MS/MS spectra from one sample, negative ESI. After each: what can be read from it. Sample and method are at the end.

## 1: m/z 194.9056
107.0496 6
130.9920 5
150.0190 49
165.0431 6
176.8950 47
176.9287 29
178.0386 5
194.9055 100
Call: Likely inorganic or metal-containing ion. A better scan would help confirm this. Estimated probability 0.78. Eluted at 795 s. CE 35.

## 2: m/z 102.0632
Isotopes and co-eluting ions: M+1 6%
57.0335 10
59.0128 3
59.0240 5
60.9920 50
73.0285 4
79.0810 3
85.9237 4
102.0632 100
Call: No confident match or formula. Eluted at 813 s. CE 35.

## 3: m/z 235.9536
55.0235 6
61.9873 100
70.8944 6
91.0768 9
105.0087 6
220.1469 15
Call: Formula candidates: C7H4Cl2NO4-, score 0.31. Eluted at 793 s. CE 35.

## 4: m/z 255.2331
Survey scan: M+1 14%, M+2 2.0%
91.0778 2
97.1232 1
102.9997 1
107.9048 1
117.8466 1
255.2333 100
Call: Best ion formula, uncertain: C16H31O2-. Eluted at 778 s. CE 35.

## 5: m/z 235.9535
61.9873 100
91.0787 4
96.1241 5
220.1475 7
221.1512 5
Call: Formula candidates: C7H4Cl2NO4-, score 0.31. Eluted at 745 s. CE 35.

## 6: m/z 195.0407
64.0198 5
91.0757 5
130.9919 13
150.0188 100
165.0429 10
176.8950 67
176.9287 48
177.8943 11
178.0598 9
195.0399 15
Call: Best ion formula, uncertain: C8H7N2O4-. The spectrum may be mixed. Eluted at 791 s. CE 35.

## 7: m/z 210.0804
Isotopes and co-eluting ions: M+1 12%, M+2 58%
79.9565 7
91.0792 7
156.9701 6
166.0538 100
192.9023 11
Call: Formula candidates: C7H16NO4S-, score 0.33. Eluted at 748 s. CE 35.

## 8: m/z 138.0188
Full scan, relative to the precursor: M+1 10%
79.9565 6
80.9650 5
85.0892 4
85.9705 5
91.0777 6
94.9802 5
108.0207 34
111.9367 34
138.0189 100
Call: Likely inorganic or metal-containing ion. Estimated probability 0.80. Eluted at 773 s. CE 35.

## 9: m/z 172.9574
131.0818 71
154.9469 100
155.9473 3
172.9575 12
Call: Likely iron adduct ion: FeCH9O4S-. Estimated probability 0.55. Eluted at 785 s. CE 35.

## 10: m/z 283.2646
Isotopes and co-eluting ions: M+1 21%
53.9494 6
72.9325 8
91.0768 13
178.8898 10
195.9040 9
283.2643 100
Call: Best ion formula, uncertain: C18H35O2-. Eluted at 748 s. CE 35.

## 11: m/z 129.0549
58.9926 50
59.0129 23 C2H3O2-
67.0673 12
68.9947 54
83.0493 29 C5H7O-
85.0284 63 C4H5O2-
85.0649 37 C5H9O-
91.0774 30
111.0442 80 C6H7O2-
129.0549 100 C6H9O3- (precursor)
Call: Best ion formula, uncertain: C6H9O3-. Estimated probability 0.77. The spectrum may be mixed. Eluted at 765 s. CE 35.

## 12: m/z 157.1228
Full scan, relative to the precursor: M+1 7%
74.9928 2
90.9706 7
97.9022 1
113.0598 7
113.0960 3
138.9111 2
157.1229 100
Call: Best ion formula, uncertain: C9H17O2-. A better scan would help confirm this. Eluted at 785 s. CE 35.

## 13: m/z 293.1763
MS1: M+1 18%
71.0129 12 C3H3O2-
79.0548 11 C6H7-
86.9415 11
91.0787 20 C4H11O2-
200.8129 12
220.1472 47
221.1547 100 C14H21O2-
236.1064 90
Call: [M-H]- of C17H26O4; a weak lead is CC(C)(C)C1=CC(O)(CCC(=O)O)C=C(C(C)(C)C)C1=O or something close to it. Estimated probability 0.51. Eluted at 746 s. CE 35.
Ranked candidates for C17H26O4 [M-H]-: CC(C)(C)C1=CC(O)(CCC(=O)O)C=C(C(C)(C)C)C1=O: 0.33; 2-(3,5-ditert-butyl-4-hydroxyphenoxy)propanoic acid, CC(Oc1cc(C(C)(C)C)c(O)c(C(C)(C)C)c1)C(=O)O: 0.10; not listed: 0.57

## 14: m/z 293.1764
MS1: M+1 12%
63.0063 8
71.0126 9 C3H3O2-
91.0788 12
154.1701 11
220.1468 43
221.1551 100 C14H21O2-
236.1053 85
266.2292 9
Call: [M-H]- of C17H26O4; a weak lead is CC(C)(C)C1=CC(O)(CCC(=O)O)C=C(C(C)(C)C)C1=O or something close to it. Estimated probability 0.51. Eluted at 770 s. CE 35.
Ranked candidates for C17H26O4 [M-H]-: CC(C)(C)C1=CC(O)(CCC(=O)O)C=C(C(C)(C)C)C1=O: 0.34; 2-(3,5-ditert-butyl-4-hydroxyphenoxy)propanoic acid, CC(Oc1cc(C(C)(C)C)c(O)c(C(C)(C)C)c1)C(=O)O: 0.10; not listed: 0.56

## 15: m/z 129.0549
57.0334 14 C3H5O-
58.9927 36
59.0127 23 C2H3O2-
68.9946 37
83.0493 26 C5H7O-
85.0285 51 C4H5O2-
85.0647 33 C5H9O-
89.8669 10
106.8595 9
111.0443 45 C6H7O2-
129.0550 100 C6H9O3- (precursor)
Call: Best ion formula, uncertain: C6H9O3-. Estimated probability 0.77. The spectrum may be mixed. Eluted at 811 s. CE 35.

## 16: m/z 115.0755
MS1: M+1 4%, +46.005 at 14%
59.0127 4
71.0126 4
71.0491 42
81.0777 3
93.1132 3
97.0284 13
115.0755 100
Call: Low-mass fragments fit 71.0126 C3H3O2-, 59.0127 C2H3O2-. Eluted at 740 s. CE 35.

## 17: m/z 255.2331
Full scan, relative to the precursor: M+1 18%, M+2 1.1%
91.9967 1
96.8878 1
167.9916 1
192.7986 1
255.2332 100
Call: Best ion formula, uncertain: C16H31O2-. Eluted at 755 s. CE 35.

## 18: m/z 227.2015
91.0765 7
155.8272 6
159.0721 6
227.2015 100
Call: Best ion formula, uncertain: C14H27O2-. The spectrum may be mixed. Eluted at 748 s. CE 35.

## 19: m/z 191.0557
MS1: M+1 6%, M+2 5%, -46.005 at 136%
77.0799 9
85.0285 20 C4H5O2-
87.0077 44 C3H3O3-
87.0445 8 C4H7O2-
106.8825 9
111.0077 69 C5H3O3-
111.0440 23 C6H7O2-
129.0549 23 C6H9O3-
131.8238 9
155.0341 48 C7H7O4-
173.0450 100 C7H9O5-
Call: Best ion formula, uncertain: C7H11O6-. Estimated probability 0.72. Eluted at 768 s. CE 35.

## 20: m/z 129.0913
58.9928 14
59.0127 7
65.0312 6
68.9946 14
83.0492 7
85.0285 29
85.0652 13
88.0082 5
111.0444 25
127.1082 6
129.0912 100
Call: Likely formula C7H14O2 ([M-H]-, ion C7H13O2-). The spectrum may be mixed. Eluted at 783 s. CE 35.

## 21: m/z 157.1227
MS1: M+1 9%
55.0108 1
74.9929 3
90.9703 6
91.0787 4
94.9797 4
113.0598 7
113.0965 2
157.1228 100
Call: Best ion formula, uncertain: C9H17O2-. Eluted at 738 s. CE 35.

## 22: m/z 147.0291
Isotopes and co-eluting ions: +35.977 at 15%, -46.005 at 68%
57.0473 11
85.0284 100 C4H5O2-
87.0077 97 C3H3O3-
103.0395 17 C4H7O3-
129.0189 17 C5H5O4-
147.0290 77 C5H7O5- (precursor)
Call: Composition C5H7O5-; not identified further. A better scan would help confirm this. Estimated probability 0.94. Eluted at 796 s. CE 35.

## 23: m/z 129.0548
58.9927 43
59.0127 32 C2H3O2-
68.9947 40
83.0492 19 C5H7O-
85.0285 100 C4H5O2-
85.0647 46 C5H9O-
111.0443 56 C6H7O2-
129.0548 93 C6H9O3- (precursor)
Call: Best ion formula, uncertain: C6H9O3-. Estimated probability 0.77. The spectrum may be mixed. Eluted at 743 s. CE 35.

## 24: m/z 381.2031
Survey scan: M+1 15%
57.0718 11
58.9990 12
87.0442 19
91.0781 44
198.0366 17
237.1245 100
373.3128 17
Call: Formula candidates: C19H29N2O6-, score 0.39. Low-mass fragments fit 91.0781 C4H11O2-, 87.0442 C4H7O2-, 57.0718 C4H9-. Eluted at 758 s. CE 35.

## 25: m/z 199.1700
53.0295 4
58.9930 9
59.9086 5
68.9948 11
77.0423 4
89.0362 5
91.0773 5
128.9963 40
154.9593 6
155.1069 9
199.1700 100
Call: Composition C12H23O2-; not identified further. The spectrum may be mixed. Eluted at 775 s. CE 35.

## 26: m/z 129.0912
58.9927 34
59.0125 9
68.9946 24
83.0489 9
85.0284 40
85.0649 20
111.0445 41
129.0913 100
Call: Likely formula C7H14O2 ([M-H]-, ion C7H13O2-). The spectrum may be mixed. Eluted at 755 s. CE 35.

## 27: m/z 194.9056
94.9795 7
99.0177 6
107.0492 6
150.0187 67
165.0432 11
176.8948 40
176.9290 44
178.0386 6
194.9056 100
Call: Likely inorganic or metal-containing ion. A better scan would help confirm this. Estimated probability 0.78. The spectrum may be mixed. Eluted at 751 s. CE 35.

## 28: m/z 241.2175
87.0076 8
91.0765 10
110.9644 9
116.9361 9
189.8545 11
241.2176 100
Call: Best ion formula, uncertain: C15H29O2-. The spectrum may be mixed. Eluted at 806 s. CE 35.

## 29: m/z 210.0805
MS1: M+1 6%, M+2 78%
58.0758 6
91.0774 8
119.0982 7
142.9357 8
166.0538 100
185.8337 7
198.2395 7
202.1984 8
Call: Formula candidates: C7H16NO4S-, score 0.31. Low-mass fragments fit 91.0774 C4H11O2-. Eluted at 798 s. CE 35.

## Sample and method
Source: Mus musculus
MS platform: Thermo Q Exactive Orbitrap
Preparation in this study: Cells rinsed in ice-cold ammonium acetate, extracted with 80% methanol, dried, resuspended in water/acetonitrile; ZIC-pHILIC HILIC column, Q-Exactive, polarity switching, MS1 resolution 70,000.
Treatment: IL-2 and IL-15 stimulation
Material: primary NK cells from spleen
Study: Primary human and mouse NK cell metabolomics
